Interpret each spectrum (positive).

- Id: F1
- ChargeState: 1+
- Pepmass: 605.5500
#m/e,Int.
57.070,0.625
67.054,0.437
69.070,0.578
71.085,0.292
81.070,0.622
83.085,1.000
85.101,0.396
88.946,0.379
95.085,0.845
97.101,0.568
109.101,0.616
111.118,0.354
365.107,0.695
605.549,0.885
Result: Likely formula C39H74O5 ([M+H-H2O]+, ion C39H73O4+). Class: Glycerolipids. Retention 17.6 min.
Peaks:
57.070 = C4H9+
67.054 = C5H7+
69.070 = C5H9+
71.085 = C5H11+
81.070 = C6H9+
83.085 = C6H11+
85.101 = C6H13+
95.085 = C7H11+
97.101 = C7H13+
109.101 = C8H13+
605.549 = C39H73O4+ (precursor)

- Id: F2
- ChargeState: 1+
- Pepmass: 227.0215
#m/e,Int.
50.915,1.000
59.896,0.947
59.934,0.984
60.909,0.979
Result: Reads as inorganic or metal-containing ion. Retention 21.2 min.

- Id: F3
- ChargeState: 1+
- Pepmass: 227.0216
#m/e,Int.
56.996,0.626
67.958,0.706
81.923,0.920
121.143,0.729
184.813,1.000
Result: Reads as inorganic or metal-containing ion. Retention 21.9 min.

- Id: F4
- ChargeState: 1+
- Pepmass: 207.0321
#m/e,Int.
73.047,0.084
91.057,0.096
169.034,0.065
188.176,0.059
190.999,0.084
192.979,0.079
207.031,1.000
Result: Reads as metal adduct ion. Retention 22.4 min.

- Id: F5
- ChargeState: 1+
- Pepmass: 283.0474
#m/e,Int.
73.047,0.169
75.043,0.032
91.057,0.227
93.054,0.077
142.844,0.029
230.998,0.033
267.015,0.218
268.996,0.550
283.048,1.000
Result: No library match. No formula scored well. By mass alone: 93.054 C3H9O3+, 75.043 C3H7O2+. Retention 24.1 min.

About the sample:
Sample origin: Homo sapiens
Instrument: Thermo Q Exactive Orbitrap
Sample metadata: method: reversed phase C18, positive mode; treatment: 13C3 serine tracer; genotype: wild type; time: 24 hours; material: lung cancer cells; strain: A549
Data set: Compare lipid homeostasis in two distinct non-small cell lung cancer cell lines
